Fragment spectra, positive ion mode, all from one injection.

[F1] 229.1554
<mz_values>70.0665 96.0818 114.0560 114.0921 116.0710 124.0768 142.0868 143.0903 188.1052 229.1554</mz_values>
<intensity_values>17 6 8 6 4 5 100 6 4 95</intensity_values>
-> [M]+ of C11H21N2O3; best candidate, uncertain: Tmap, CC(C(=O)N1CCCC1C(=O)[O-])[N+](C)(C)C. It comes off at 20 s.
Peak assignments: 229.1554 = precursor; 142.0868 = C7H12NO2+ loss of C4H9NO; 124.0768 = C7H10NO+; 116.0710 = C5H10NO2+; 114.0921 = C6H12NO+; 114.0560 = C5H8NO2+; 96.0818 = C6H10N+; 70.0665 = C4H8N+
Candidates, with the chance of each: Tmap, CC(C(=O)N1CCCC1C(=O)[O-])[N+](C)(C)C as [M]+ (67%); C[N+](C)(C)CCC(=O)N1CCCC1C(=O)O as [M]+ (in silico) (3%); something else (30%)

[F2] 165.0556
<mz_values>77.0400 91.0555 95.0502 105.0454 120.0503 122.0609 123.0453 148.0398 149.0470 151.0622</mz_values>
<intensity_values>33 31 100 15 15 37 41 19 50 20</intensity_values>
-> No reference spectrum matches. Formula: undetermined. Neutral losses: C2H2O to 123.0453, C2H2O3 to 91.0555. Fragments with one fitting formula: 91.0555 C7H7+, 77.0400 C6H5+. Often a marker: 91.0555 (benzyl or tropylium); isomers are possible. It comes off at 21 s.

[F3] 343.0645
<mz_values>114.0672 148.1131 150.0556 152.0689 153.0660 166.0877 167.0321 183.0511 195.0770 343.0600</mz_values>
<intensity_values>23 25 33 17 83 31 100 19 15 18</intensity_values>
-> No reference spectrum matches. Ranked ion formulas (unconfirmed): C10H19N2O7S2+ (score 0.18, explains 85%). Neutral losses: C6H8O6 to 167.0321. It comes off at 22 s.

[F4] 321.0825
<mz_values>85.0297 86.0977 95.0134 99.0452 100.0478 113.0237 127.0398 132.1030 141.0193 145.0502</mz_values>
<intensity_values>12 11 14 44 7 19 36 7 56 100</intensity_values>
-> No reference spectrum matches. Formula: undetermined. Neutral losses: C6H8O6 to 145.0502, C6H12O6 to 141.0193. Fragments with one fitting formula: 113.0237 C5H5O3+, 95.0134 C5H3O2+, 86.0977 C5H12N+, 85.0297 C4H5O2+. It comes off at 23 s.

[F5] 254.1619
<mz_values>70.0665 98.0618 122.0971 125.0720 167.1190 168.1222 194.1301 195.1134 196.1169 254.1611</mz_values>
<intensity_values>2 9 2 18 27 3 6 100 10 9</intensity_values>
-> Tentatively Verpacamide A, NC(N)=NCCCC1NC(=O)C2CCCN2C1=O or a related isomer (C11H19N5O2, [M+H]+). It comes off at 24 s.
Peak assignments: 254.1611 = precursor; 195.1134 = C10H15N2O2+ loss of CH5N3; 194.1301 = C10H16N3O+ loss of CH4N2O; 167.1190 = C9H15N2O+ loss of C2H5N3O; 125.0720 = C6H9N2O+; 98.0618 = C5H8NO+
Candidates for C11H19N5O2 [M+H]+, with the chance of each: Verpacamide A, NC(N)=NCCCC1NC(=O)C2CCCN2C1=O (59%); something else (41%)

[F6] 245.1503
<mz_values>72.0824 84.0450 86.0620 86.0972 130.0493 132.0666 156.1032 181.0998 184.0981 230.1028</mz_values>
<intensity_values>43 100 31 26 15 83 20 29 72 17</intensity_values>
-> Ion C11H21N2O4+, likely [M+H]+ of C11H20N2O4; structure open. Likely class: Carboxylic acids and derivatives. It comes off at 26 s.
Peak assignments: 184.0981 = C9H14NO3+ loss of C2H7NO; 156.1032 = C8H14NO2+ loss of C3H7NO2; 132.0666 = C5H10NO3+; 86.0972 = C5H12N+; 84.0450 = C4H6NO+; 72.0824 = C4H10N+

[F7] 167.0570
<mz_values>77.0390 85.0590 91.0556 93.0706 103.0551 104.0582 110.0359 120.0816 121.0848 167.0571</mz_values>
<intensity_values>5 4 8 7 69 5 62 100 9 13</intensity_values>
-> The ion is C6H7N4O2+. Much of the strong signal is not assigned to this ion. It comes off at 28 s.

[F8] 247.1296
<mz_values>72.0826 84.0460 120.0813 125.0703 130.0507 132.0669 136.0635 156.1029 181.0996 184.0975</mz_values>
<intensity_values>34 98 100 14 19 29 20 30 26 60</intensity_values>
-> Ion C10H19N2O5+, likely [M+H]+ of C10H18N2O5; structure open. Likely class: Carboxylic acids and derivatives. It comes off at 29 s.
Peak assignments: 184.0975 = C9H14NO3+ loss of CH5NO2; 181.0996 = C9H13N2O2+ loss of CH6O3; 156.1029 = C8H14NO2+ loss of C2H5NO3; 136.0635 = C7H8N2O+•; 132.0669 = C5H10NO3+; 130.0507 = C5H8NO3+; 120.0813 = C8H10N+; 84.0460 = C4H6NO+
Candidates for C10H18N2O5 [M+H]+, with the chance of each: gamma-glutamylvaline, CC(C)C(NC(=O)CCC(N)C(=O)O)C(=O)O (27%); 2-amino-5-[[(1S)-1-carboxybutyl]amino]-5-oxopentanoic acid, CCCC(NC(=O)CCC(N)C(=O)O)C(=O)O (7%); something else (66%)

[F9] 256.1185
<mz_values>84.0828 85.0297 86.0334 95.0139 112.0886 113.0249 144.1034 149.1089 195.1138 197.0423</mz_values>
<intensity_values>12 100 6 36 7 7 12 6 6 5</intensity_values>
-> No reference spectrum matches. Ranked ion formulas (unconfirmed): C12H18NO5+ (score 0.54, explains 47%). Assuming C12H18NO5+: fragment formulas: 144.1034 C7H14NO2+, 113.0249 C5H5O3+, 95.0139 C5H3O2+, 85.0297 C4H5O2+. It comes off at 33 s.

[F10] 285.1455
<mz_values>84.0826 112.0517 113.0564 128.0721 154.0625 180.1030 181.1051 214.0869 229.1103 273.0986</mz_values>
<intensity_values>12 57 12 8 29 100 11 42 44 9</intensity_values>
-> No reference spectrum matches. Ranked ion formulas (unconfirmed): C13H21N2O5+ (score 0.45, explains 78%). Fragments with one fitting formula: 128.0721 C6H10NO2+, 84.0826 C5H10N+. It comes off at 34 s.

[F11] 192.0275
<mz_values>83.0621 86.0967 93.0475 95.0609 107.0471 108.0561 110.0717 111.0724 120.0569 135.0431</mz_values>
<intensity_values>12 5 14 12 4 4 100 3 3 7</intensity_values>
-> The ion is C7H7NNaO4+. Another ion of the same compound would help confirm this. Much of the strong signal is not assigned to this ion. It comes off at 35 s.

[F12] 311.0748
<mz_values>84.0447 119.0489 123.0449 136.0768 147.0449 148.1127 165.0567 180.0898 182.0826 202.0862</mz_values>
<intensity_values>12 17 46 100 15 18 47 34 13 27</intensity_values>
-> Tentative composition C12H16NaO8+. Much of the strong signal is not assigned to this ion. It comes off at 36 s.

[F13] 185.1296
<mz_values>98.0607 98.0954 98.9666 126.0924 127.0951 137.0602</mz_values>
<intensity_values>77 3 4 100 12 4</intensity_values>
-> Likely N-[3-(2-oxopyrrolidin-1-yl)propyl]acetamide, CC(=O)NCCCN1CCCC1=O (C9H16N2O2, [M+H]+). It comes off at 49 s.
Peak assignments: 126.0924 = C7H12NO+ from *CCCN1CCCC1=O; 98.0607 = C5H8NO+ loss of C4H9NO
Candidates for C9H16N2O2 [M+H]+, with the chance of each: N-[3-(2-oxopyrrolidin-1-yl)propyl]acetamide, CC(=O)NCCCN1CCCC1=O (76%); something else (24%)

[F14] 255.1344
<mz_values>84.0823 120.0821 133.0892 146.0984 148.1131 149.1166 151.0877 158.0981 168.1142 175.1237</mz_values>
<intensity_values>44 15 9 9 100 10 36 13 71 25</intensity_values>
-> Ion C12H19N2O4+, likely [M+H]+ of C12H18N2O4; structure open. It comes off at 50 s.
Peak assignments: 175.1237 = C11H15N2+ loss of CH4O4; 158.0981 = C11H12N+ loss of CH7NO4; 151.0877 = C8H11N2O+; 148.1131 = C10H14N+; 146.0984 = C10H12N+; 120.0821 = C8H10N+; 84.0823 = C5H10N+
Candidates for C12H18N2O4 [M+H]+, with the chance of each: pyrraline, NC(CCCCn1c(C=O)ccc1CO)C(=O)O (30%); something else (70%)

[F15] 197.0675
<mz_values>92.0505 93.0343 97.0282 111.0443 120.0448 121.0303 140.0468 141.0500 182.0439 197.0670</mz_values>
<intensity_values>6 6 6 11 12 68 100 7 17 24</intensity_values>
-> [M+H]+ of C7H8N4O3; best candidate, uncertain: 1,7-dimethyluric acid, Cn1c(=O)[nH]c2[nH]c(=O)n(C)c2c1=O. It comes off at 51 s.
Peak assignments: 197.0670 = precursor; 182.0439 = C6H6N4O3+•; 140.0468 = C5H6N3O2+ loss of C2H3NO; 97.0282 = C5H5O2+; 92.0505 = C6H6N+
Candidates for C7H8N4O3 [M+H]+, with the chance of each: 1,7-dimethyluric acid, Cn1c(=O)[nH]c2[nH]c(=O)n(C)c2c1=O (60%); 1,3-dimethyluric acid, Cn1c(=O)c2[nH]c(=O)[nH]c2n(C)c1=O (10%); 1,9-dimethyluric acid, Cn1c(=O)[nH]c2c([nH]c(=O)n2C)c1=O (3%); something else (27%)

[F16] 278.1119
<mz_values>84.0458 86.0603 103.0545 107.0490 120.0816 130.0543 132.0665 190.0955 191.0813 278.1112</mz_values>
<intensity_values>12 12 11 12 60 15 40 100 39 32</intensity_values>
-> Tentative composition C11H17N3NaO4+. It comes off at 51 s.
Peak assignments: 278.1112 = precursor; 190.0955 = C8H13N3NaO+ loss of C3H4O3; 132.0665 = C5H10NO3+; 130.0543 = C8H6N2+•; 120.0816 = C8H10N+; 107.0490 = C7H7O+; 103.0545 = C8H7+; 86.0603 = C4H8NO+; 84.0458 = C4H6NO+
Candidates for C11H17N3O4 [M+Na]+, with the chance of each: COc1c(CC(NC(C)=O)C(=O)O)c(C)nn1C (41%); something else (59%)

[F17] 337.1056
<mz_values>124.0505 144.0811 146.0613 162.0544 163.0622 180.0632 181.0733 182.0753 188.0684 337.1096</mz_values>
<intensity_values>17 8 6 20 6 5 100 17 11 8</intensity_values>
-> Tentative composition C18H18NaO5+. Another ion of the same compound would help confirm this. Much of the strong signal is not assigned to this ion. It comes off at 63 s.

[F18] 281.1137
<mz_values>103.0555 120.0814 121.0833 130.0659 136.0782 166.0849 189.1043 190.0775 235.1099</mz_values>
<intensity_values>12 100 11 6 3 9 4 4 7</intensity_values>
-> [M+H]+ of C13H16N2O5; best candidate, uncertain: beta-aspartyl-phenylalanine, NC(CC(=O)NC(Cc1ccccc1)C(=O)O)C(=O)O. It comes off at 70 s.
Peak assignments: 235.1099 = C12H15N2O3+ loss of CH2O2; 130.0659 = C9H8N+; 120.0814 = C8H10N+; 103.0555 = C8H7+
Candidates for C13H16N2O5 [M+H]+, with the chance of each: beta-aspartyl-phenylalanine, NC(CC(=O)NC(Cc1ccccc1)C(=O)O)C(=O)O (54%); Asp-Phe, NC(CC(=O)O)C(=O)NC(Cc1ccccc1)C(=O)O (6%); something else (40%)

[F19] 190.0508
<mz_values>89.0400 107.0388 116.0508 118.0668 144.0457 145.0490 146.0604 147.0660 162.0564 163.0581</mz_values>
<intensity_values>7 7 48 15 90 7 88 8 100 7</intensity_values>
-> Likely Kynurenic acid, O=C(O)c1cc(=O)c2ccccc2[nH]1 (C10H7NO3, [M+H]+). It comes off at 87 s.
Peak assignments: 162.0564 = C9H8NO2+ loss of CO; 146.0604 = C9H8NO+ loss of CO2; 144.0457 = C9H6NO+ loss of CH2O2; 118.0668 = C8H8N+ loss of C2O3; 116.0508 = C8H6N+ loss of C2H2O3; 89.0400 = C7H5+
Candidates for C10H7NO3 [M+H]+, with the chance of each: Kynurenic acid, O=C(O)c1cc(=O)c2ccccc2[nH]1 (72%); 8-hydroxy-2-quinolinecarboxylic acid, O=C(O)c1ccc2cccc(O)c2n1 (5%); something else (23%)

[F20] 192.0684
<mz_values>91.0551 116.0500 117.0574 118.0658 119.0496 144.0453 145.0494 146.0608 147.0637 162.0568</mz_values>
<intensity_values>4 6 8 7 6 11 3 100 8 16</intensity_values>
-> Tentative composition C7H14NO3S+. This spectrum alone may not be enough to confirm it. It comes off at 89 s.

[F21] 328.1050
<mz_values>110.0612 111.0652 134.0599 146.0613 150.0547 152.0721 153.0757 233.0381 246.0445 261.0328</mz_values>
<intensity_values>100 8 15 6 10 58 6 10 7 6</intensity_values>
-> Tentatively CC(=O)Nc1ccccc1OC1OC(C(=O)O)C(O)C(O)C1O or a related isomer (C14H17NO8, [M+H]+). It comes off at 95 s.
Peak assignments: 152.0721 = C8H10NO2+; 146.0613 = C9H8NO+; 134.0599 = C8H8NO+; 110.0612 = C6H8NO+
Candidates for C14H17NO8 [M+H]+, with the chance of each: CC(=O)Nc1ccccc1OC1OC(C(=O)O)C(O)C(O)C1O (47%); Acetaminophen glucuronide, CC(=O)Nc1ccc(OC2OC(C(=O)O)C(O)C(O)C2O)cc1 (11%); CC(=O)Nc1ccc(OC(=O)C2OC(O)C(O)C(O)C2O)cc1 (4%); something else (38%)

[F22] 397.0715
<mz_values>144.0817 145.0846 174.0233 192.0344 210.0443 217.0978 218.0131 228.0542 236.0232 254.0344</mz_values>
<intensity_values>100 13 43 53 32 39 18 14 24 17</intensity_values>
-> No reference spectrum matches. Ranked ion formulas (unconfirmed): C16H17N2O8S+ (score 0.41, explains 95%). Fragments with one fitting formula: 144.0817 C10H10N+. It comes off at 101 s.

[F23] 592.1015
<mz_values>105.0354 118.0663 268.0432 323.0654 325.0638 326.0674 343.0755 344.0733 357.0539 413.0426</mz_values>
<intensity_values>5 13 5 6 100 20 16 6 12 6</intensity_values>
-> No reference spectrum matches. Ranked ion formulas (unconfirmed): C22H26NO16S+ (score 0.29, explains 100%). Fragments with one fitting formula: 118.0663 C8H8N+. It comes off at 103 s.

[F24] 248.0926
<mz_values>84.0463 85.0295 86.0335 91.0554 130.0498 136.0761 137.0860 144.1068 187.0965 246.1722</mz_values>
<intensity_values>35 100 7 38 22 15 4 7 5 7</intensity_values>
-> Ion C13H14NO4+, likely [M+H]+ of C13H13NO4; structure open. It comes off at 120 s.
Peak assignments: 136.0761 = C8H10NO+; 130.0498 = C5H8NO3+; 91.0554 = C7H7+; 85.0295 = C4H5O2+

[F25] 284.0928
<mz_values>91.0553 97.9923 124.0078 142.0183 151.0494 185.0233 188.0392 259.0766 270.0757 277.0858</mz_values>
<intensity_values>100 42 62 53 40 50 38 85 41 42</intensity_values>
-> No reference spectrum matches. Formula: undetermined. Fragments with one fitting formula: 91.0553 C7H7+. Often a marker: 91.0553 (benzyl or tropylium); isomers are possible. It comes off at 120 s.

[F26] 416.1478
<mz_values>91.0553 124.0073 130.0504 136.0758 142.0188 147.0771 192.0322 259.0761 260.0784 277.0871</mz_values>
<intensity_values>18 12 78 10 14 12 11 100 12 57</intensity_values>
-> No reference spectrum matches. Formula: undetermined. Fragments with one fitting formula: 147.0771 C5H11N2O3+, 130.0504 C5H8NO3+, 91.0553 C7H7+. Often a marker: 91.0553 (benzyl or tropylium); isomers are possible. It comes off at 122 s.

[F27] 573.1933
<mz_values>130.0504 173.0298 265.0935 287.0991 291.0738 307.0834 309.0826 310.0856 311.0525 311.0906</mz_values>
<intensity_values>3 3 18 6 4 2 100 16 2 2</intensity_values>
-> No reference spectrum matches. Ranked ion formulas (unconfirmed): C24H33N2O14+ (score 0.15, explains 97%). It comes off at 125 s.

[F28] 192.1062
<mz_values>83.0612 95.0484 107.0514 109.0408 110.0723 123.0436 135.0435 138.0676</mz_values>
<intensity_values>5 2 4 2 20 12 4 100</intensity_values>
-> The ion is C8H18NO2S+. A better scan would help confirm this. Much of the strong signal is not assigned to this ion. It comes off at 133 s.

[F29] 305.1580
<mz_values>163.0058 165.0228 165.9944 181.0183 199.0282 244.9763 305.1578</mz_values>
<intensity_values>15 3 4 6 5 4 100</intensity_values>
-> The ion is C12H26NaO7+. Another ion of the same compound would help confirm this. It comes off at 135 s.

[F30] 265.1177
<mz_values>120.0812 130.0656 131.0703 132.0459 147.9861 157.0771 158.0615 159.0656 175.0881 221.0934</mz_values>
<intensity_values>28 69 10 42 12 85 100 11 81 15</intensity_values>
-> Ion C11H18N2NaO4+, likely [M+Na]+ of C11H18N2O4; structure open. Another ion of the same compound would help confirm this. It comes off at 138 s.
Peak assignments: 175.0881 = C10H11N2O+ loss of CH7NaO3; 158.0615 = C10H8NO+; 157.0771 = C10H9N2+; 132.0459 = C8H6NO+; 130.0656 = C9H8N+; 120.0812 = C8H10N+

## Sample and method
Organism: Homo sapiens
MS platform: maXis
Study design: Pregnant participants took a probiotic supplement intended to promote a vaginal microbiome associated with lower risk of spontaneous preterm birth. Vaginal swabs, rectal swabs and urine were collected before and after supplementation and profiled by untargeted LC-MS/MS.
Method: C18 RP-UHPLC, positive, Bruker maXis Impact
Material: urine
Clinical group: pregnant
Treatment: before probiotic supplement
Data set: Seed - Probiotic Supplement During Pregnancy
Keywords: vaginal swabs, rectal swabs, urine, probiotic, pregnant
